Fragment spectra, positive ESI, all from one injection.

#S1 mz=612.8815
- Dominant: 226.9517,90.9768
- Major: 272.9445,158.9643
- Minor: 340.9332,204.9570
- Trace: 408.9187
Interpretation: Likely inorganic or metal-containing ion. Retention 0.6 min.

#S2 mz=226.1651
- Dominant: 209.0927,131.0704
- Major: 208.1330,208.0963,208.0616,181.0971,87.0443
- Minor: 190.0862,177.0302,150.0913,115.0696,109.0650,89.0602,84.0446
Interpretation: No confident match or formula. Retention 1.3 min.

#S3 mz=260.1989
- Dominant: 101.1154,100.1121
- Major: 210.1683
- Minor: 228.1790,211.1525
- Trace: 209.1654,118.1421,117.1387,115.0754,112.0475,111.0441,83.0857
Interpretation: Fragments with one fitting formula: 100.1121 C6H14N+. Retention 3.1 min.

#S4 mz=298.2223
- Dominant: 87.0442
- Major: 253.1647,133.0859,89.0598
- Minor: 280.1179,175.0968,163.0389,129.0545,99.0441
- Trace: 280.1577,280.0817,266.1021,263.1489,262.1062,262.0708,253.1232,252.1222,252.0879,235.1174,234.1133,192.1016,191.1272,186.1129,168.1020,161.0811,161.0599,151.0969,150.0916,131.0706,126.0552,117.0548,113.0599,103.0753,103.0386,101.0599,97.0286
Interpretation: Likely formula C13H28O6 ([M+NH4]+, ion C13H32NO6+). Retention 3.1 min.
Annotated peaks: 87.0442 = C4H7O2+; 89.0598 = C4H9O2+; 97.0286 = C5H5O2+; 99.0441 = C5H7O2+; 101.0599 = C5H9O2+; 103.0753 = C5H11O2+; 113.0599 = C6H9O2+; 117.0548 = C5H9O3+; 129.0545 = C6H9O3+; 131.0706 = C6H11O3+; 133.0859 = C6H13O3+; 151.0969 = C6H15O4+; 161.0811 = C7H13O4+; 253.1647 = C11H25O6+ loss of C2H7N

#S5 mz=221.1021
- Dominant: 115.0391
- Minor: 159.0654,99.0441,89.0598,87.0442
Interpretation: Tentatively 4-O-[2-(2-hydroxyethoxy)ethyl] 1-O-methyl butanedioate, COC(=O)CCC(=O)OCCOCCO (C9H16O6, [M+H]+). Class: Fatty Acyls. Retention 3.4 min.
Structure candidates for C9H16O6 [M+H]+, most likely first: 4-O-[2-(2-hydroxyethoxy)ethyl] 1-O-methyl butanedioate, COC(=O)CCC(=O)OCCOCCO: 0.70; methyl 3,3-bis(2-hydroxyethoxy)-2-methylprop-2-enoate, COC(=O)C(C)=C(OCCO)OCCO: 0.07; not listed: 0.23
Annotated peaks: 87.0442 = C4H7O2+; 89.0598 = C4H9O2+; 99.0441 = C5H7O2+; 115.0391 = C5H7O3+; 159.0654 = C7H11O4+ loss of C2H6O2

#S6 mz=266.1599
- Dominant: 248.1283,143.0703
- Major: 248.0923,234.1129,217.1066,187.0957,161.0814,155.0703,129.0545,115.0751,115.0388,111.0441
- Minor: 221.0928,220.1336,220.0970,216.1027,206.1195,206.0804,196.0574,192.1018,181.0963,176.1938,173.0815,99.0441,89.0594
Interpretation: Ion formula probably C11H24NO6+. Retention 3.4 min.
Annotated peaks: 89.0594 = C4H9O2+; 99.0441 = C5H7O2+; 111.0441 = C6H7O2+; 115.0388 = C5H7O3+; 115.0751 = C6H11O2+; 129.0545 = C6H9O3+; 143.0703 = C7H11O3+; 155.0703 = C8H11O3+; 161.0814 = C7H13O4+; 173.0815 = C8H13O4+ loss of C3H11NO2; 187.0957 = C9H15O4+ loss of C2H9NO2; 217.1066 = C10H17O5+ loss of CH7NO

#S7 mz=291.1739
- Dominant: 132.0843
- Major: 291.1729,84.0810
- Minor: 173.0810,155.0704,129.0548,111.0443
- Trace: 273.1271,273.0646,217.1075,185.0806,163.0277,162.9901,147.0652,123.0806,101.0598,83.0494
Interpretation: Fragments with one fitting formula: 129.0548 C6H9O3+, 101.0598 C5H9O2+, 84.0810 C5H10N+, 83.0494 C5H7O+. Commonly read as 84.0810 (lysine or pipecolate immonium), though other structures fit. Candidate ion formulas, none certain: C13H27N2O3S+, score 0.46. Retention 3.6 min.

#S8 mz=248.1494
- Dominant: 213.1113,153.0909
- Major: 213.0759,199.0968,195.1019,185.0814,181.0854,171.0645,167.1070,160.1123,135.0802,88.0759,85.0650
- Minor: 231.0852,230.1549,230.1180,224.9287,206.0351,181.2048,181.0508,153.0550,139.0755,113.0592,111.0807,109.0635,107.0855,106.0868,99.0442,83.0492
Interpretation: Ion formula probably C11H22NO5+. Retention 4.0 min.
Annotated peaks: 83.0492 = C5H7O+; 85.0650 = C5H9O+; 88.0759 = C4H10NO+; 99.0442 = C5H7O2+; 106.0868 = C4H12NO2+; 107.0855 = C8H11+; 111.0807 = C7H11O+; 113.0592 = C6H9O2+; 135.0802 = C9H11O+; 139.0755 = C8H11O2+; 153.0550 = C8H9O3+ loss of C3H13NO2; 153.0909 = C9H13O2+ loss of C2H9NO3; 167.1070 = C10H15O2+ loss of CH7NO3; 171.0645 = C8H11O4+ loss of C3H11NO; 181.0854 = C10H13O3+ loss of CH9NO2; 185.0814 = C9H13O4+ loss of C2H9NO; 195.1019 = C11H15O3+ loss of 2 H2O + NH3; 199.0968 = C10H15O4+ loss of CH7NO

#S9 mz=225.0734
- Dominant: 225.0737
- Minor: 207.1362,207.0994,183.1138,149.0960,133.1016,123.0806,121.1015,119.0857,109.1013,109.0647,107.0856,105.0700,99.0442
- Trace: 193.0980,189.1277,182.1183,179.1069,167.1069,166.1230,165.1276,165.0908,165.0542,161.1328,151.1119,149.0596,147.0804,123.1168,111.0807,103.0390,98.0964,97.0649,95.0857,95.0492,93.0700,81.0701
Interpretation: Likely formula C9H14O5 ([M+Na]+, ion C9H14NaO5+). Another ion of the same compound would help confirm this. Retention 4.0 min.
Annotated peaks: 81.0701 = C6H9+; 93.0700 = C7H9+; 95.0492 = C6H7O+; 95.0857 = C7H11+; 97.0649 = C6H9O+; 99.0442 = C5H7O2+; 103.0390 = C4H7O3+; 105.0700 = C8H9+; 107.0856 = C8H11+; 109.0647 = C7H9O+; 111.0807 = C7H11O+; 123.0806 = C8H11O+; 149.0596 = C9H9O2+ loss of H5NaO3; 165.0542 = C9H9O3+ loss of H5NaO2; 225.0737 = C9H14NaO5+ precursor

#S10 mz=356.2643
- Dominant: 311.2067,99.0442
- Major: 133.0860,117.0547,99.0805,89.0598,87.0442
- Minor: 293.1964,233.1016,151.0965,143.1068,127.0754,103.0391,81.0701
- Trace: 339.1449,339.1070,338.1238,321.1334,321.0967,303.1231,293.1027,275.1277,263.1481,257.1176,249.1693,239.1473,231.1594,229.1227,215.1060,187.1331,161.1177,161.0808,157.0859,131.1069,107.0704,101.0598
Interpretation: Likely formula C16H34O7 ([M+NH4]+, ion C16H38NO7+). Class: Organooxygen compounds. Retention 4.2 min.
Annotated peaks: 81.0701 = C6H9+; 87.0442 = C4H7O2+; 89.0598 = C4H9O2+; 99.0442 = C5H7O2+; 99.0805 = C6H11O+; 101.0598 = C5H9O2+; 103.0391 = C4H7O3+; 107.0704 = C4H11O3+; 117.0547 = C5H9O3+; 127.0754 = C7H11O2+; 133.0860 = C6H13O3+; 143.1068 = C8H15O2+; 151.0965 = C6H15O4+; 161.0808 = C7H13O4+; 161.1177 = C8H17O3+; 187.1331 = C10H19O3+; 293.1964 = C14H29O6+ loss of C2H9NO; 311.2067 = C14H31O7+ loss of C2H7N

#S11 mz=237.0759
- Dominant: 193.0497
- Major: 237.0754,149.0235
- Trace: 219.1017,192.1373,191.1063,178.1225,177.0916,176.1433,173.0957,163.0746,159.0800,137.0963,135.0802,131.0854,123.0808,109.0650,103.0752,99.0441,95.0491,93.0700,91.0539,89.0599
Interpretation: Likely formula C12H12O5 ([M+H]+, ion C12H13O5+). Retention 4.2 min.
Structure candidates, most likely first: O=C1OCCOCCOC(=O)c2cccc1c2 as [M+H]+: 0.13; O=C1OCCOCCOC(=O)c2ccc1cc2 as [M+H]+: 0.12; O=C1OCCOCCOC(=O)c2ccccc21 as [M+H]+: 0.08; Bis(2-Hydroxyethyl) terephthalate, O=C(OCCO)c1ccc(C(=O)OCCO)cc1 as [M+H-H2O]+: 0.06; not listed: 0.61
Annotated peaks: 89.0599 = C4H9O2+; 99.0441 = C5H7O2+; 109.0650 = C7H9O+; 131.0854 = C10H11+; 137.0963 = C9H13O+ loss of C3O4; 149.0235 = C8H5O3+ loss of C4H8O2; 193.0497 = C10H9O4+ loss of C2H4O; 237.0754 = C12H13O5+ precursor

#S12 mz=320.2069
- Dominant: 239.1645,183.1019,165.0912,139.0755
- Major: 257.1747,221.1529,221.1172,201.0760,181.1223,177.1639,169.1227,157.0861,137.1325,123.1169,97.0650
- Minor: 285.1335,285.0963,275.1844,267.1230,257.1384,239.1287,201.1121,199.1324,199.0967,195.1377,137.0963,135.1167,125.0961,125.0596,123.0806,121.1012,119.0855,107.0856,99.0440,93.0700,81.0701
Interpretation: Ion formula probably C15H30NO6+. Retention 4.3 min.
Annotated peaks: 81.0701 = C6H9+; 93.0700 = C7H9+; 97.0650 = C6H9O+; 99.0440 = C5H7O2+; 107.0856 = C8H11+; 119.0855 = C9H11+; 121.1012 = C9H13+; 123.0806 = C8H11O+; 123.1169 = C9H15+; 125.0596 = C7H9O2+; 125.0961 = C8H13O+; 135.1167 = C10H15+; 137.0963 = C9H13O+; 137.1325 = C10H17+; 139.0755 = C8H11O2+; 157.0861 = C8H13O3+; 165.0912 = C10H13O2+; 169.1227 = C10H17O2+; 177.1639 = C13H21+; 195.1377 = C12H19O2+; 199.1324 = C11H19O3+; 201.1121 = C10H17O4+; 221.1172 = C13H17O3+ loss of C2H13NO3; 221.1529 = C14H21O2+ loss of CH9NO4; 239.1287 = C13H19O4+ loss of C2H11NO2; 239.1645 = C14H23O3+ loss of CH7NO3; 257.1384 = C13H21O5+ loss of C2H9NO; 257.1747 = C14H25O4+ loss of CH5NO2; 275.1844 = C14H27O5+ loss of CH3NO

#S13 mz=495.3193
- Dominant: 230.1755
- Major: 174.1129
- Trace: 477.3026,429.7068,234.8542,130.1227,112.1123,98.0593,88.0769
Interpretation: Fragments with one fitting formula: 174.1129 C8H16NO3+, 130.1227 C7H16NO+, 112.1123 C7H14N+. Candidate ion formulas, none certain: C23H48N2O7P+, score 0.18. Retention 4.7 min.

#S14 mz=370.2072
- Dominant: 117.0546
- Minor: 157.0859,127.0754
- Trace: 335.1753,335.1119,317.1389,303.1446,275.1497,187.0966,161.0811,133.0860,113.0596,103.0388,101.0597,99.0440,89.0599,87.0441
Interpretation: Ion formula probably C15H32NO9+. Retention 5.0 min.
Annotated peaks: 87.0441 = C4H7O2+; 89.0599 = C4H9O2+; 101.0597 = C5H9O2+; 117.0546 = C5H9O3+; 127.0754 = C7H11O2+; 133.0860 = C6H13O3+; 157.0859 = C8H13O3+; 303.1446 = C14H23O7+ loss of CH9NO2

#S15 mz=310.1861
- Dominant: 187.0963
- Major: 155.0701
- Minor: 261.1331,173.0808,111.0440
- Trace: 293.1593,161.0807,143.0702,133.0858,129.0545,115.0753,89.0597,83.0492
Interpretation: Likely formula C13H24O7 ([M+NH4]+, ion C13H28NO7+). Some main peaks are unassigned, so the spectrum may be mixed. Retention 5.2 min.

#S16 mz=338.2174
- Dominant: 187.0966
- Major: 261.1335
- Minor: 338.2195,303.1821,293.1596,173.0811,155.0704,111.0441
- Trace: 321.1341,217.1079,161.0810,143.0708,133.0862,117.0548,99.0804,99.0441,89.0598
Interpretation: Ion formula probably C15H32NO7+. Retention 5.2 min.
Annotated peaks: 99.0441 = C5H7O2+; 111.0441 = C6H7O2+; 117.0548 = C5H9O3+; 133.0862 = C6H13O3+; 143.0708 = C7H11O3+; 155.0704 = C8H11O3+; 161.0810 = C7H13O4+; 173.0811 = C8H13O4+; 261.1335 = C12H21O6+ loss of C3H11NO; 293.1596 = C13H25O7+ loss of C2H7N; 338.2195 = C15H32NO7+ precursor

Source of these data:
Source given for the study: environmental samples
Mass spectrometer: Q Exactive
Run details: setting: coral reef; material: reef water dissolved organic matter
Dataset: Moorea2021 Diel PearlJam Recharge
Keywords: Coral reefs, DOM
